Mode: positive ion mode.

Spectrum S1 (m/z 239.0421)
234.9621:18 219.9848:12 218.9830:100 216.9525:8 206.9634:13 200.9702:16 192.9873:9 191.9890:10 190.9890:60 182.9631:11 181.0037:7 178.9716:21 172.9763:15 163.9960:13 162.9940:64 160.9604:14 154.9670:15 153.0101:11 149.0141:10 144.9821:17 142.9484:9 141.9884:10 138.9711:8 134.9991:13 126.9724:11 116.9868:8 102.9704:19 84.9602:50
Reads as inorganic or metal-containing ion. Estimated probability 0.80. Retention time: 0.2 min.

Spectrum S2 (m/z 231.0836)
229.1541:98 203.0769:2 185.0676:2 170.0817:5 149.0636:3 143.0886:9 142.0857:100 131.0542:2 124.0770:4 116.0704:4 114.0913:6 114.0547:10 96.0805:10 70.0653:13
Small ions: 114.0547 C5H8NO2+, 96.0805 C6H10N+, 70.0653 C4H8N+. Retention time: 0.4 min.

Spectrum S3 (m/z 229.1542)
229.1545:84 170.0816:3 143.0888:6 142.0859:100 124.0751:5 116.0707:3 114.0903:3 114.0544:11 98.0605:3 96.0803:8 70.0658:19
[M]+ of C11H21N2O3; best candidate, uncertain: Tmap, CC(C(=O)N1CCCC1C(=O)[O-])[N+](C)(C)C. Estimated probability 0.69. Retention time: 0.4 min.
Candidates, with the chance of each: Tmap, CC(C(=O)N1CCCC1C(=O)[O-])[N+](C)(C)C as [M]+ (0.69) | C[N+](C)(C)CCC(=O)N1CCCC1C(=O)O as [M]+ (in silico) (0.03) | something else (0.28)
Peaks: 70.0658 C4H8N+ | 96.0803 C6H10N+ | 114.0544 C5H8NO2+ | 124.0751 C7H10NO+ | 142.0859 C7H12NO2+ (C4H9NO lost) | 229.1545 C11H21N2O3+ (precursor)

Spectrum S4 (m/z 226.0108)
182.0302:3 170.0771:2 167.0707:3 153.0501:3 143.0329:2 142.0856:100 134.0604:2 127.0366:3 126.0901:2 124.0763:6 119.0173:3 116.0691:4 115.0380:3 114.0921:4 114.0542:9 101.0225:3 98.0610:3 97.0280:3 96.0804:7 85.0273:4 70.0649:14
Small ions: 114.0542 C5H8NO2+, 70.0649 C4H8N+. Retention time: 0.4 min.

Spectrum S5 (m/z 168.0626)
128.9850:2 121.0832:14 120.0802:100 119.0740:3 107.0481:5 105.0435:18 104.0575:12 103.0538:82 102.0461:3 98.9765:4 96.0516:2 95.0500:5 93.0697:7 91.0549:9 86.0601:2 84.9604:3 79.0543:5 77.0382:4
Tentative composition C6H11NNaO3+. This ion alone may not settle the call. Some main peaks are unassigned, so the spectrum may be mixed. Retention time: 0.5 min.

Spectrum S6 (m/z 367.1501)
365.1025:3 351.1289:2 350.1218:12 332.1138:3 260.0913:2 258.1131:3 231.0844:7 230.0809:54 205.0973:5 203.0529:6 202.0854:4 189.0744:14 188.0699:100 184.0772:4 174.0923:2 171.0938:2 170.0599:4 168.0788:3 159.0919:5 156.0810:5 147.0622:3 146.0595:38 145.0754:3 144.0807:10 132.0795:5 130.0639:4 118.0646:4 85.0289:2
Tentatively 1-beta-D-Glucopyranosyl-L-tryptophan, NC(Cc1cn(C2OC(CO)C(O)C(O)C2O)c2ccccc12)C(=O)O or a related isomer (C17H22N2O7, [M+H]+). Estimated probability 0.62. Retention time: 0.6 min.
Candidates for C17H22N2O7 [M+H]+, with the chance of each: Tryptophan 2-C-mannoside, NC(Cc1c(C2OC(CO)C(O)C(O)C2O)[nH]c2ccccc12)C(=O)O (0.29) | 1-beta-D-Glucopyranosyl-L-tryptophan, NC(Cc1cn(C2OC(CO)C(O)C(O)C2O)c2ccccc12)C(=O)O (0.09) | NC(Cc1c[nH]c2ccccc12)C(=O)OC1C(O)OC(CO)C(O)C1O (0.04) | something else (0.58)
Peaks: 118.0646 C8H8N+ | 132.0795 C9H10N+ | 144.0807 C10H10N+ | 146.0595 C9H8NO+ | 156.0810 C11H10N+ | 159.0919 C10H11N2+ | 170.0599 C11H8NO+ | 188.0699 C11H10NO2+ | 202.0854 C12H12NO2+ | 205.0973 C11H13N2O2+ | 230.0809 C13H12NO3+ | 350.1218 C17H20NO7+ (NH3 lost)

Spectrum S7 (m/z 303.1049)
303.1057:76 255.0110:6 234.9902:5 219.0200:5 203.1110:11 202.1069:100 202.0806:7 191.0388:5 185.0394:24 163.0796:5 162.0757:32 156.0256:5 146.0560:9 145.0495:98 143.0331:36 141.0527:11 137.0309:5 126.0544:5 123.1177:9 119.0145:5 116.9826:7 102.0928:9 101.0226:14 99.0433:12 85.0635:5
Neutral losses: C6H10O5 to 141.0527. Small ions: 162.0757 C6H12NO4+, 101.0226 C4H5O3+. Retention time: 0.6 min.

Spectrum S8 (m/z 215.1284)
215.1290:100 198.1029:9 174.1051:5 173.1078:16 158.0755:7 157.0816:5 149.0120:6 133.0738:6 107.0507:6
Composition C12H15N4+; not identified further. This scan alone may not settle the call. Retention time: 0.6 min.

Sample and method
Sample origin: Malus domestica
Instrument: maXis
Study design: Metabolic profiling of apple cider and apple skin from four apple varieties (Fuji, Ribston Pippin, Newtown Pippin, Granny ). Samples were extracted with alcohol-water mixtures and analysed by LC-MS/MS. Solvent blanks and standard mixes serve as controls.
Sample: material: apple cider; strain: Ribston Pippin
